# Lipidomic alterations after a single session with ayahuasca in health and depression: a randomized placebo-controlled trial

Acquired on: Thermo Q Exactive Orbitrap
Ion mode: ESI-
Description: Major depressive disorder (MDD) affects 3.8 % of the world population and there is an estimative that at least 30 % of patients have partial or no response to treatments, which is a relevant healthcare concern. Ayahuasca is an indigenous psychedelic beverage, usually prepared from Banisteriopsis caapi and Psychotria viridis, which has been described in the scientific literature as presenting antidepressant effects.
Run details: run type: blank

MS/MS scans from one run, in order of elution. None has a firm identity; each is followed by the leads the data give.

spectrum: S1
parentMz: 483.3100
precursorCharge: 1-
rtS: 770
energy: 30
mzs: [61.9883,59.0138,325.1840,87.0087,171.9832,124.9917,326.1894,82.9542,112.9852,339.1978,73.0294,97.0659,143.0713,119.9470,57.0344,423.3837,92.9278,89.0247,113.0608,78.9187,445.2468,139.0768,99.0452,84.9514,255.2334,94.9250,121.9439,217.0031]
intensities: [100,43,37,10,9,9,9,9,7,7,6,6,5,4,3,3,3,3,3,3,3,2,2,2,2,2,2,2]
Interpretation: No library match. No formula scored well. Low-mass fragments fit 97.0659 C6H9O-, 87.0087 C3H3O3-, 73.0294 C3H5O2-, 59.0138 C2H3O2-.

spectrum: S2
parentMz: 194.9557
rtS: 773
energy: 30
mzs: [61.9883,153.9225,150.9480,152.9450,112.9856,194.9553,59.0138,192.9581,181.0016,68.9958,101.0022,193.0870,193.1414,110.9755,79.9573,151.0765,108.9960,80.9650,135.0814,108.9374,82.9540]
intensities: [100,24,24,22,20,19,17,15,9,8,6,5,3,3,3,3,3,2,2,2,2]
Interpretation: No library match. No formula scored well. Losses from the precursor: C2H2O to 152.9450.

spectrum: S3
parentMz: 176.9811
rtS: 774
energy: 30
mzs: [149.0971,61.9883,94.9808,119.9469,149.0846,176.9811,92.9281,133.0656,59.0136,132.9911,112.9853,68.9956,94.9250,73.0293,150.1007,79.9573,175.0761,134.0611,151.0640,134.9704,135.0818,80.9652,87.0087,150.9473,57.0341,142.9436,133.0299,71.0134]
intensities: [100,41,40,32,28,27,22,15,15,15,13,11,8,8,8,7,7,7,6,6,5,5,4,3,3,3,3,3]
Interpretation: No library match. No formula scored well. Losses from the precursor: CO2 to 132.9911.

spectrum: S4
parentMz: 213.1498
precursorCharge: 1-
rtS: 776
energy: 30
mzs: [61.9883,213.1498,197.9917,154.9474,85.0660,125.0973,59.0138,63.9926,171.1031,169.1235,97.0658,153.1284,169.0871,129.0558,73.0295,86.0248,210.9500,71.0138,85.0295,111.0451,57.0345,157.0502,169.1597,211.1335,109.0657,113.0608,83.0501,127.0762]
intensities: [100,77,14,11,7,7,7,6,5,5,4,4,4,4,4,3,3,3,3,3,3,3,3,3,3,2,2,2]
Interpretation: Tentative composition C12H21O3-. The spectrum may be mixed.

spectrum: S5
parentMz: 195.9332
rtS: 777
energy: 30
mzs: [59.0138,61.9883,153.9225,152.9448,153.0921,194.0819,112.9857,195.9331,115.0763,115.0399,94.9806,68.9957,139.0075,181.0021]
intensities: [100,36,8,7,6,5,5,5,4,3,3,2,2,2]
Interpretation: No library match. No formula scored well.

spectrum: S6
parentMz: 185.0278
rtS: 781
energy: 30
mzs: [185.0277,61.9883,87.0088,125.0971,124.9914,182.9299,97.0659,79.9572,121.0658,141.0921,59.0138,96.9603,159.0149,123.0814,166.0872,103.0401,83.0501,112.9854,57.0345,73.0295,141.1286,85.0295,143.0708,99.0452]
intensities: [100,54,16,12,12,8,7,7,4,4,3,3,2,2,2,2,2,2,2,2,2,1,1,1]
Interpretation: Tentative composition C8H9O3S-. The spectrum may be mixed.

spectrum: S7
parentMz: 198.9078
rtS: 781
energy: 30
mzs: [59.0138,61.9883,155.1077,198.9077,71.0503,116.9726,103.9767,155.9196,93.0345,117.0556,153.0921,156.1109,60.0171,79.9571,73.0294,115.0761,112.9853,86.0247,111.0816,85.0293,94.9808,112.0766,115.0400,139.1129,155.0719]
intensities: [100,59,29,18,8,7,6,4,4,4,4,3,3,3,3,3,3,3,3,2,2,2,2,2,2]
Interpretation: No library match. No formula scored well. The spectrum may be mixed.

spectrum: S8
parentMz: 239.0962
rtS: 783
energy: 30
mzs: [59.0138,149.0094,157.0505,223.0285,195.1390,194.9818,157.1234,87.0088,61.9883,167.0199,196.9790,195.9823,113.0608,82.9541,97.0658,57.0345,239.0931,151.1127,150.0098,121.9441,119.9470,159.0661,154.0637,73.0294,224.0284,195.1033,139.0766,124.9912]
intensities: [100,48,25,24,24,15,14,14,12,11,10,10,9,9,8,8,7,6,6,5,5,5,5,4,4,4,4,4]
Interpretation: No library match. No formula scored well. Low-mass fragments fit 157.1234 C9H17O2-, 151.1127 C10H15O-, 97.0658 C6H9O-, 59.0138 C2H3O2-, 57.0345 C3H5O-.

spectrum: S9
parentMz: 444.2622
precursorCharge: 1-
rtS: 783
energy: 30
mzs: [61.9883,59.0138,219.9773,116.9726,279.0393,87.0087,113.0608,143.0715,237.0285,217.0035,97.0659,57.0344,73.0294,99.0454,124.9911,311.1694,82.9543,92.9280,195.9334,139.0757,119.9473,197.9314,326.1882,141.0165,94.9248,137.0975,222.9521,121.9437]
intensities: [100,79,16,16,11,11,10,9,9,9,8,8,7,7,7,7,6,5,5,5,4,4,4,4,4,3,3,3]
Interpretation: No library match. No formula scored well. Low-mass fragments fit 143.0715 C7H11O3-, 113.0608 C6H9O2-, 99.0454 C5H7O2-, 97.0659 C6H9O-, 87.0087 C3H3O3-, 73.0294 C3H5O2-, 59.0138 C2H3O2-, 57.0344 C3H5O-.

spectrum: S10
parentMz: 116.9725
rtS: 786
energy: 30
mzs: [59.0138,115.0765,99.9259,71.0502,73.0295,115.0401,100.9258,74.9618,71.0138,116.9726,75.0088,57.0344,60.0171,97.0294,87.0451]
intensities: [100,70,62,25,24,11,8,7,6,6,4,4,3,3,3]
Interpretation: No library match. No formula scored well.

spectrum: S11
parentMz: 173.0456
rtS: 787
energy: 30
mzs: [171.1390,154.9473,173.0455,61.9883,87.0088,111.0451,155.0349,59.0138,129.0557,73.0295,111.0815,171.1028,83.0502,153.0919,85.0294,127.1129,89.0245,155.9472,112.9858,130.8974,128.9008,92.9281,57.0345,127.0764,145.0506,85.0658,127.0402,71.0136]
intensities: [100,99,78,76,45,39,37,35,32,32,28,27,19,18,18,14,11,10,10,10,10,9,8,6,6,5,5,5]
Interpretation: Tentative composition C7H9O5-. The spectrum may be mixed.

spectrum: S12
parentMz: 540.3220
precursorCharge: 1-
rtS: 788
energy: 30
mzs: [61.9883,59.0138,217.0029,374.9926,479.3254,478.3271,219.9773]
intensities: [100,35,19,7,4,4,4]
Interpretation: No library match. Candidate ion formulas, none certain: C25H50NO9S- (score 0.36, explains 68%). Low-mass fragments fit 59.0138 C2H3O2-.

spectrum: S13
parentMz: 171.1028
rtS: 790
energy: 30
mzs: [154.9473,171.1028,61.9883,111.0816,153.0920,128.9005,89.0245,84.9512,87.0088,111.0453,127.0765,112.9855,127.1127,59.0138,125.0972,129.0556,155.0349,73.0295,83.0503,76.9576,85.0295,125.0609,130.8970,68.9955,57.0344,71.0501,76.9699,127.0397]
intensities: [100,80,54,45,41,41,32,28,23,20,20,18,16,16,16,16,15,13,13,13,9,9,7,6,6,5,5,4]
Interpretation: Composition C9H15O3-; not identified further. (p = 0.92) The spectrum may be mixed.
Peak formulas, by exact mass: 171.1028: C9H15O3- precursor; 153.0920: C9H13O2-; 129.0556: C6H9O3-; 127.1127: C8H15O-; 127.0765: C7H11O2-; 127.0397: C6H7O3-; 125.0972: C8H13O-; 125.0609: C7H9O2-; 111.0816: C7H11O-; 111.0453: C6H7O2-; 89.0245: C3H5O3-; 87.0088: C3H3O3-; 85.0295: C4H5O2-; 83.0503: C5H7O-; 73.0295: C3H5O2-; 71.0501: C4H7O-; 59.0138: C2H3O2-; 57.0344: C3H5O-

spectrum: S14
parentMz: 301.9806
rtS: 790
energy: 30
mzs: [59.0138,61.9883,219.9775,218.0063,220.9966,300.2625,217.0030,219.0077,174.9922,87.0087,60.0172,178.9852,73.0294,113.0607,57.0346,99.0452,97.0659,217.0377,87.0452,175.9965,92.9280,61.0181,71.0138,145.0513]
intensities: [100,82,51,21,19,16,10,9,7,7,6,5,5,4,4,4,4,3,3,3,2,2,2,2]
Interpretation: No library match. No formula scored well. Low-mass fragments fit 87.0087 C3H3O3-, 59.0138 C2H3O2-.

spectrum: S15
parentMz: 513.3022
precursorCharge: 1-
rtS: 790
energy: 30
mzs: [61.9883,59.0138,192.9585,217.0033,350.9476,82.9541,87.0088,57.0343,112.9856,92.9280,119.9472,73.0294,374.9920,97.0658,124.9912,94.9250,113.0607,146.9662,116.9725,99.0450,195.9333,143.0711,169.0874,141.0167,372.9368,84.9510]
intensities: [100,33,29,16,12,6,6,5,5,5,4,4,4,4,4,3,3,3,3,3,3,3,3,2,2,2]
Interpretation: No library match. No formula scored well. Low-mass fragments fit 87.0088 C3H3O3-, 59.0138 C2H3O2-, 57.0343 C3H5O-.
